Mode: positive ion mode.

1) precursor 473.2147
TALL: 473.217 [precursor] | MEDIUM: 455.201	429.225 [C25H33O6+ (CO2 lost)]	427.212 [C25H31O6+ (CH2O2 lost)]	413.197 [C24H29O6+ (C2H4O2 lost)]	411.849	395.184 [C24H27O5+ (C2H6O3 lost)]	393.202 [C25H29O4+ (CH4O4 lost)]	385.194	369.207 [C23H29O4+]	351.194 [C23H27O3+]	351.154	347.181	271.118 [C13H19O6+]	271.098 [C16H15O4+]	197.092	187.075 [C12H11O2+]	161.058 [C10H9O2+]
Result: Best ion formula, uncertain: C26H33O8+. A better scan would help confirm this. Estimated probability 0.82. Eluted at 279 s.
Ranked candidates for C26H32O8 [M+H]+: Obacunoic acid, CC(C)(O)C1CC(=O)C2(C)C(CCC3(C)C(c4ccoc4)OC(=O)C4OC432)C1(C)C=CC(=O)O (8%); CC1(C)OC2CC(=O)OCC23C1CC(O)C1(C)C3CCC2(C)C(c3ccoc3)OC(=O)C3OC321 (5%); other (87%)

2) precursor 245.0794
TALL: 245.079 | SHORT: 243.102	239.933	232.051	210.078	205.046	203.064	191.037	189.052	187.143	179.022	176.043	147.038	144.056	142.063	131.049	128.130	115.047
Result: Composition C14H13O4+; not identified further. A better scan would help confirm this. Eluted at 275 s.

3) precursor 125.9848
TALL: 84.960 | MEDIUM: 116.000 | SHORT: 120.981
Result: Likely inorganic or metal-containing ion. A better scan would help confirm this. Estimated probability 0.74. Eluted at 279 s.

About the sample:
Species: Citrus sinensis
Mass spectrometer: maXis 4G
Preparation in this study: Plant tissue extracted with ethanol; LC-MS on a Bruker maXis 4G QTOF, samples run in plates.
Strain: Temple
Material: Leaf
Genotype: rootstock: Cleopatra Mandarin
Hlb disease rating: 4
Study: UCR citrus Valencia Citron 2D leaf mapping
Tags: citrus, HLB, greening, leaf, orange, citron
